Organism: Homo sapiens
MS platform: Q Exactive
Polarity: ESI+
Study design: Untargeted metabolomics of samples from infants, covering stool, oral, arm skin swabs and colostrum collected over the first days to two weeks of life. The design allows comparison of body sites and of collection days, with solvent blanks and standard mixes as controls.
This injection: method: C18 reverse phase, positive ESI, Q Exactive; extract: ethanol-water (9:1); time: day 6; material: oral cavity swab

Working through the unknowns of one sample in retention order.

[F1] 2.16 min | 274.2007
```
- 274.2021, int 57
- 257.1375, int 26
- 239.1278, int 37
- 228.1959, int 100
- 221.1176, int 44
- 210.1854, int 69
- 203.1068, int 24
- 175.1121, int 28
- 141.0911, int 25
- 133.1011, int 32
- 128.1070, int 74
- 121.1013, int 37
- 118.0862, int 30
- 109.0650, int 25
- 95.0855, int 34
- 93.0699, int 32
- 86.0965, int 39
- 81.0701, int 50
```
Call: Losses from the precursor: CH2O2 to 228.1959, CH2O2 + H2O to 210.1854. Ion formula probably C14H28NO4+. Estimated probability 0.83.

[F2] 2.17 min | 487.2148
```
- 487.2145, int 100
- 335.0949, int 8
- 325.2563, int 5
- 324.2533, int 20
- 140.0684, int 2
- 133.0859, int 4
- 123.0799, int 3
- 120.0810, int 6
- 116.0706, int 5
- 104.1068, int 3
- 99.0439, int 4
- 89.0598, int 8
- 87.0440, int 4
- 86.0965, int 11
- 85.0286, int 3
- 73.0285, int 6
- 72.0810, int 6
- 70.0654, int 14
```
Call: Fragments with one fitting formula: 89.0598 C4H9O2+, 86.0965 C5H12N+, 70.0654 C4H8N+. Often a marker: 89.0598 (polyethylene glycol unit), 86.0965 (leucine or isoleucine immonium), 70.0654 (proline immonium); isomers are possible. No formula scored well. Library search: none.

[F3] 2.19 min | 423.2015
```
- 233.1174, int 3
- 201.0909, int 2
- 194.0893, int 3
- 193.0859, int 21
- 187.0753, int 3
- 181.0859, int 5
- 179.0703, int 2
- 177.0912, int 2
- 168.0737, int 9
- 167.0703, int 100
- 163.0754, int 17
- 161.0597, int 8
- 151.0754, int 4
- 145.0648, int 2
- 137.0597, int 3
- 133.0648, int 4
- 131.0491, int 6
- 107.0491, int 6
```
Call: [M+H]+ of C22H30O8; best candidate, uncertain: 5,5'-Dimethoxysecoisolariciresinol, COc1cc(CC(CO)C(CO)Cc2cc(OC)c(O)c(OC)c2)cc(OC)c1O. Class: Dibenzylbutane lignans. Estimated probability 0.56.
Candidates for C22H30O8 [M+H]+, with the chance of each: 5,5'-Dimethoxysecoisolariciresinol, COc1cc(CC(CO)C(CO)Cc2cc(OC)c(O)c(OC)c2)cc(OC)c1O, p=0.56; COc1cc(CC(O)C(O)CC(O)CCc2cc(OC)c(O)c(OC)c2)ccc1O, p=0.04; none of these, p=0.40

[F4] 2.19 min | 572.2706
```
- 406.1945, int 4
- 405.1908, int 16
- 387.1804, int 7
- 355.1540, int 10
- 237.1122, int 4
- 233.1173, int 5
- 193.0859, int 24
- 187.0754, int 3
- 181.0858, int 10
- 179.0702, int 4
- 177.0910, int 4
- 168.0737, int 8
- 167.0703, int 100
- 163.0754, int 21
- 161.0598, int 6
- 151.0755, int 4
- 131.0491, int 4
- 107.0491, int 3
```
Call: [M+NH4]+ of C27H38O12; a weak lead is Ssioriside, COc1cc(CC(CO)C(COC2OCC(O)C(O)C2O)Cc2cc(OC)c(O)c(OC)c2)cc(OC)c1O or something close to it. Class: Lignan glycosides. Estimated probability 0.69.
Candidates for C27H38O12 [M+NH4]+, with the chance of each: Ssioriside, COc1cc(CC(CO)C(COC2OCC(O)C(O)C2O)Cc2cc(OC)c(O)c(OC)c2)cc(OC)c1O, p=0.69; none of these, p=0.31

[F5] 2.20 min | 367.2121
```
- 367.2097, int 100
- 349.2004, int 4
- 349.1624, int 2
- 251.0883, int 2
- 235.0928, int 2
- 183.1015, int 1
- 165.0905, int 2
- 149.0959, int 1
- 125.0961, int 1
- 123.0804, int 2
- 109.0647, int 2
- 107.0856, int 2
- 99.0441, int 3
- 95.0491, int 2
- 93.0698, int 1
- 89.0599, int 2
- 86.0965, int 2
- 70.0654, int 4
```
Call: Losses from the precursor: H2O to 349.2004. Fragments with one fitting formula: 89.0599 C4H9O2+, 86.0965 C5H12N+, 70.0654 C4H8N+. Often a marker: 89.0599 (polyethylene glycol unit), 86.0965 (leucine or isoleucine immonium), 70.0654 (proline immonium); isomers are possible. No formula scored well. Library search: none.

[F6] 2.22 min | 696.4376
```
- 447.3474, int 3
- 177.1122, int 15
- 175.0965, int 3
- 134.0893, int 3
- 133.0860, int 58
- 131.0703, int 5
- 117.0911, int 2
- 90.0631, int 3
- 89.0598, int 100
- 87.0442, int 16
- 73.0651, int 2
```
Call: Likely HO-PEG15-OH, OCCOCCOCCOCCOCCOCCOCCOCCOCCOCCOCCOCCOCCOCCOCCO (C30H62O16, [M+NH4]+). Class: Organooxygen compounds. Estimated probability 0.89.
Candidates for C30H62O16 [M+NH4]+, with the chance of each: HO-PEG15-OH, OCCOCCOCCOCCOCCOCCOCCOCCOCCOCCOCCOCCOCCOCCOCCO, p=0.89; none of these, p=0.11

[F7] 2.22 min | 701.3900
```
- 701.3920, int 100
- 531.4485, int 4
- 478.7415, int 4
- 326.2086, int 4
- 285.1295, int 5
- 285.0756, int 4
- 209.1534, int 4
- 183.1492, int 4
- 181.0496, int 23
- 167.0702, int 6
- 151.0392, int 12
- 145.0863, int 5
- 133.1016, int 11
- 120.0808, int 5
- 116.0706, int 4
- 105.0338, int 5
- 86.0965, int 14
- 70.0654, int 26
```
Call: Fragments with one fitting formula: 133.1016 C10H13+, 86.0965 C5H12N+, 70.0654 C4H8N+. Often a marker: 86.0965 (leucine or isoleucine immonium), 70.0654 (proline immonium); isomers are possible. No formula scored well. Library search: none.

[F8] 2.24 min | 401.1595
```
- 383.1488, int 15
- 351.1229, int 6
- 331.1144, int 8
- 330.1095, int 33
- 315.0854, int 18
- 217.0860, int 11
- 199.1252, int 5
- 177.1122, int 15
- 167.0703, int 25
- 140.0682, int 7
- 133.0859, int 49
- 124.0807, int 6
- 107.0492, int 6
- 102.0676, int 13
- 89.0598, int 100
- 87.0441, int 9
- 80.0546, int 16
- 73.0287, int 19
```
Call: Probably not a sample metabolite as such: calcium adduct ion, CaC16H29N2O7+. Estimated probability 0.58.

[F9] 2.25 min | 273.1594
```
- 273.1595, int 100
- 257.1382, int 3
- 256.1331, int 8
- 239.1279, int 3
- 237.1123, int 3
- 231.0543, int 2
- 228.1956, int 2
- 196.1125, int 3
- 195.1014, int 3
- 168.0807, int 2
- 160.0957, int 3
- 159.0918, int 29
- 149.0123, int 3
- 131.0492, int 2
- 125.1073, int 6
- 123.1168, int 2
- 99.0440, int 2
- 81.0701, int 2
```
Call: Losses from the precursor: NH3 to 256.1331. Fragments with one fitting formula: 159.0918 C10H11N2+, 125.1073 C7H13N2+, 81.0701 C6H9+. Often a marker: 159.0918 (tryptophan immonium); isomers are possible. Tentative formulas, best first: C16H21N2O2+ (61% of fragment height). If right, neutral C16H20N2O2, [M+H]+. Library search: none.

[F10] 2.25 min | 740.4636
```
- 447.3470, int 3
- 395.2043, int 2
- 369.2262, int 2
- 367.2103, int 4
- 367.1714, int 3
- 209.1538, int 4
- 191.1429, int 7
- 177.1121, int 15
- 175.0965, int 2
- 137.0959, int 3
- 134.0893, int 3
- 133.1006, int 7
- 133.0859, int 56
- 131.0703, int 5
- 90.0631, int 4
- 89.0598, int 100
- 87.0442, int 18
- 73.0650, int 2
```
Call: Likely HO-PEG16-OH, OCCOCCOCCOCCOCCOCCOCCOCCOCCOCCOCCOCCOCCOCCOCCOCCO (C32H66O17, [M+NH4]+). Class: Organooxygen compounds. Estimated probability 0.82.
Candidates for C32H66O17 [M+NH4]+, with the chance of each: HO-PEG16-OH, OCCOCCOCCOCCOCCOCCOCCOCCOCCOCCOCCOCCOCCOCCOCCOCCO, p=0.82; none of these, p=0.18

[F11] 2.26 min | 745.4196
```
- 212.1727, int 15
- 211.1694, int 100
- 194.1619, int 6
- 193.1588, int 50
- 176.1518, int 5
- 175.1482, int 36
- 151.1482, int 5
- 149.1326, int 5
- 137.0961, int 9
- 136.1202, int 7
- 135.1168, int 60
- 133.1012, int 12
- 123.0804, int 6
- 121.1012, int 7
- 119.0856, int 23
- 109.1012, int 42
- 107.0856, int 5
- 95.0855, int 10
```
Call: Likely HO-PEG16-OH, OCCOCCOCCOCCOCCOCCOCCOCCOCCOCCOCCOCCOCCOCCOCCOCCO (C32H66O17, [M+Na]+). Class: Organooxygen compounds. This ion alone may not settle the call. Estimated probability 0.77.

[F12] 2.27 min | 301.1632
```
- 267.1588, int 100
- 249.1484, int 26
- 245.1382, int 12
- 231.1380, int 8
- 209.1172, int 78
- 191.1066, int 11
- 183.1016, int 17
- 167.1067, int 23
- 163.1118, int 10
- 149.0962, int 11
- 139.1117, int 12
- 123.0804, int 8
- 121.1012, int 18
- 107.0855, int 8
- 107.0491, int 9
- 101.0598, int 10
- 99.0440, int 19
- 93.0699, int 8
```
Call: Losses from the precursor: C6H10O5 to 139.1117, C6H12O6 to 121.1012. Composition C15H25O6+; not identified further. Estimated probability 0.93.

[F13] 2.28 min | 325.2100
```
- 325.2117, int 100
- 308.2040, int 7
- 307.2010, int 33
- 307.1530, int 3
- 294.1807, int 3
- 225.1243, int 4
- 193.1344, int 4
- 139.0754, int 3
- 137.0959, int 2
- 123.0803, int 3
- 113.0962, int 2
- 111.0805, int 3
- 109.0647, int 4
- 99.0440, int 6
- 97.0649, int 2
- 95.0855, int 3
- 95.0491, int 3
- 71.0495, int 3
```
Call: Ion formula probably C17H29N2O4+. Estimated probability 0.72.

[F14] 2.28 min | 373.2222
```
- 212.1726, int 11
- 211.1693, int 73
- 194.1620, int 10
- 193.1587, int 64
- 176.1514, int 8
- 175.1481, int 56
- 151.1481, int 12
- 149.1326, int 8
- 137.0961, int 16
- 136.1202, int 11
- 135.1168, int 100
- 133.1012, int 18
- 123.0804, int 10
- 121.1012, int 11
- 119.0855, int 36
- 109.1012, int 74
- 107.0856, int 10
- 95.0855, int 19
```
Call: Losses from the precursor: C6H10O5 to 211.1693, C6H12O6 to 193.1587. Likely formula C19H32O7 ([M+H]+, ion C19H33O7+). Class: Fatty Acyls. Estimated probability 0.98.
Candidates for C19H32O7 [M+H]+, with the chance of each: CC1=CC(=O)CC(C)(C)C1CCC(C)OC1OC(CO)C(O)C(O)C1O, p=0.12; none of these, p=0.88

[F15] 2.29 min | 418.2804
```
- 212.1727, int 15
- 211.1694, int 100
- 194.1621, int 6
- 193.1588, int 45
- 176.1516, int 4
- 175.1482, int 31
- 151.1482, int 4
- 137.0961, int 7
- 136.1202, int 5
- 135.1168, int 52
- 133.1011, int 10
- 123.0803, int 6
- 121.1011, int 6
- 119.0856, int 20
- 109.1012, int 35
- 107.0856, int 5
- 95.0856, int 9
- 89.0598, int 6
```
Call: Likely formula C21H36O7 ([M+NH4]+, ion C21H40NO7+). Estimated probability 0.89.

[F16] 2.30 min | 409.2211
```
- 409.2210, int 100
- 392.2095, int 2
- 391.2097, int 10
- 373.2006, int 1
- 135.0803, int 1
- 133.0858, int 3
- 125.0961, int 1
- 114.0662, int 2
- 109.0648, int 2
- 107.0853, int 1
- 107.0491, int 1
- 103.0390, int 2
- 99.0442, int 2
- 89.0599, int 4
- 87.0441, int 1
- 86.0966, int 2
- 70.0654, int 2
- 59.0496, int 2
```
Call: Losses from the precursor: H2O to 391.2097, 2 H2O to 373.2006. Fragments with one fitting formula: 103.0390 C4H7O3+, 89.0599 C4H9O2+, 70.0654 C4H8N+. Often a marker: 89.0599 (polyethylene glycol unit), 70.0654 (proline immonium); isomers are possible. No formula scored well. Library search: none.

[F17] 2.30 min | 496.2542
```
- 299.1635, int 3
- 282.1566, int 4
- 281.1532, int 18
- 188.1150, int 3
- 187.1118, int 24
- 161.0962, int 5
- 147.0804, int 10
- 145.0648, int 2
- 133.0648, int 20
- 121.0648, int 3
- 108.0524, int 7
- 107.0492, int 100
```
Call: [M+NH4]+ of C25H34O9; a weak lead is OCC1OC(OC(CCc2ccc(O)cc2)CC(O)CCc2ccc(O)cc2)C(O)C(O)C1O or something close to it. Estimated probability 0.52.
Candidates for C25H34O9 [M+NH4]+, with the chance of each: OCC1OC(OC(CCc2ccc(O)cc2)CC(O)CCc2ccc(O)cc2)C(O)C(O)C1O, p=0.52; OCC1OC(OC(CCc2ccc(O)cc2)C(O)CCCc2ccc(O)cc2)C(O)C(O)C1O, p=0.06; none of these, p=0.42

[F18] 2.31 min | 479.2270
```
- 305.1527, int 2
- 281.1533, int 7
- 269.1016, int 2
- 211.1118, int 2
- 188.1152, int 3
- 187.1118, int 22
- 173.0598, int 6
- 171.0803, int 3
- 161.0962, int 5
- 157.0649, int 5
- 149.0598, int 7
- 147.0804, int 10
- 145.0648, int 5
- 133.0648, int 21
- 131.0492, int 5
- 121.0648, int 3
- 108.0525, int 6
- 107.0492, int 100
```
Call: [M+H]+ of C25H34O9; a weak lead is OCC1OC(OC(CCc2ccc(O)cc2)CC(O)CCc2ccc(O)cc2)C(O)C(O)C1O or something close to it. Estimated probability 0.52.
Candidates for C25H34O9 [M+H]+, with the chance of each: OCC1OC(OC(CCc2ccc(O)cc2)CC(O)CCc2ccc(O)cc2)C(O)C(O)C1O, p=0.19; none of these, p=0.81

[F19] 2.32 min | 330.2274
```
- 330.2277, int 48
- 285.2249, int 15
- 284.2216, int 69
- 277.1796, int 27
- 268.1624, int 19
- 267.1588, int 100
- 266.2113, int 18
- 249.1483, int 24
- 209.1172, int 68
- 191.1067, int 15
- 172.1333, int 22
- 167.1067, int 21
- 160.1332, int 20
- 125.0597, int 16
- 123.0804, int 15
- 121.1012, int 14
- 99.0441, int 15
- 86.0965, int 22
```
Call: Losses from the precursor: CH2O2 to 284.2216, CH2O2 + H2O to 266.2113. Ion formula probably C17H32NO5+. Estimated probability 0.86.

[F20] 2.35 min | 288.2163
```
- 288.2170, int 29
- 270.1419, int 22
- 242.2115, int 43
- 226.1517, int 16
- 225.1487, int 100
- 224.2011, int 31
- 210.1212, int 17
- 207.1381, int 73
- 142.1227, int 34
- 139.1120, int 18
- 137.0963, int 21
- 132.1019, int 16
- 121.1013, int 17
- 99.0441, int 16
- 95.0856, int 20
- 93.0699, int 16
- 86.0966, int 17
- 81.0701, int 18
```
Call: Losses from the precursor: CH2O2 to 242.2115, CH2O2 + H2O to 224.2011. Ion formula probably C15H30NO4+. Estimated probability 0.81.

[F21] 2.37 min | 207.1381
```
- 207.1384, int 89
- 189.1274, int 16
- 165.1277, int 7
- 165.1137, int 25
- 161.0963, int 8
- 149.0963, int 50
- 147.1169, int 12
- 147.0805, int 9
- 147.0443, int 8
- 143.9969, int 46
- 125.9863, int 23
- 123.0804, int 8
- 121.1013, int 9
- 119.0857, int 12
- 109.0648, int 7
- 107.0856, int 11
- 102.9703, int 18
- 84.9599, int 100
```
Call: Losses from the precursor: H2O to 189.1274, C2H4O2 to 147.1169. Composition C13H19O2+; not identified further. Much of the strong signal is not assigned to this ion.

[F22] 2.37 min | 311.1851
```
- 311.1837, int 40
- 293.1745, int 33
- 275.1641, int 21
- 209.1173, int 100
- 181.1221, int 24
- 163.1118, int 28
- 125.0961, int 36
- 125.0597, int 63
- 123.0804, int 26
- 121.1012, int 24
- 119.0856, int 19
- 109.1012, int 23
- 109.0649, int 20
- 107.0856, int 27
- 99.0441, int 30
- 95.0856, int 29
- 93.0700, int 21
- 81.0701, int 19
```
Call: Losses from the precursor: H2O to 293.1745, 2 H2O to 275.1641. Ion formula probably C17H27O5+. This scan alone may not settle the call. Estimated probability 0.77.

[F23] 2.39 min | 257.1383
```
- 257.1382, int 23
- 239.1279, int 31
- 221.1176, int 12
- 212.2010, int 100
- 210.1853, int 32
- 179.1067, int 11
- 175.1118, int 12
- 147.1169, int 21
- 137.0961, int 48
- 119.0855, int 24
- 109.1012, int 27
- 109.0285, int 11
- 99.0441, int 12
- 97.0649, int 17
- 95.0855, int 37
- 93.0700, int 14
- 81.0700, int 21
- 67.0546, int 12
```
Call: Losses from the precursor: H2O to 239.1279, 2 H2O to 221.1176, C6H10O5 to 95.0855. Likely formula C13H20O5 ([M+H]+, ion C13H21O5+). Estimated probability 0.78.
Candidates for C13H20O5 [M+H]+, with the chance of each: 4-(1-ethoxycarbonyl-2-oxocyclohexyl)butanoic acid, CCOC(=O)C1(CCCC(=O)O)CCCCC1=O, p=0.21; COC(=O)CCCCC1(C(=O)OC)CCCC1=O, p=0.07; 3-(1-ethoxycarbonyl-2-oxocycloheptyl)propanoic acid, CCOC(=O)C1(CCC(=O)O)CCCCCC1=O, p=0.05; none of these, p=0.67

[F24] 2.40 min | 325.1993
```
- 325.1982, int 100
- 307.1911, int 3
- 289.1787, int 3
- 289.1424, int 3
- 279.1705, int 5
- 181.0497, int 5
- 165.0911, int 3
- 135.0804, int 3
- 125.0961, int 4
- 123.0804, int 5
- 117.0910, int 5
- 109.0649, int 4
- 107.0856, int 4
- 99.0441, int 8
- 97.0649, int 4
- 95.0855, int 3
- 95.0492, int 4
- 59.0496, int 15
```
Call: Losses from the precursor: 2 H2O to 289.1787. Fragments with one fitting formula: 107.0856 C8H11+, 95.0855 C7H11+, 59.0496 C3H7O+. Tentative formulas, best first: C18H29O5+ (86% of fragment height). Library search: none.

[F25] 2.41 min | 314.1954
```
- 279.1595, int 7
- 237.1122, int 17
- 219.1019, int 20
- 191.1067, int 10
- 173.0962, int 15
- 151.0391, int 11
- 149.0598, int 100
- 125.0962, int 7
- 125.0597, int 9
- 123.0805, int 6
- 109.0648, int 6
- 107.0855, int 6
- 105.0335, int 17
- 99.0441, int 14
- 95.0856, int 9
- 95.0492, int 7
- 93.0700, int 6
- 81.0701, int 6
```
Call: Likely formula C16H24O5 ([M+NH4]+, ion C16H28NO5+). Estimated probability 0.77.
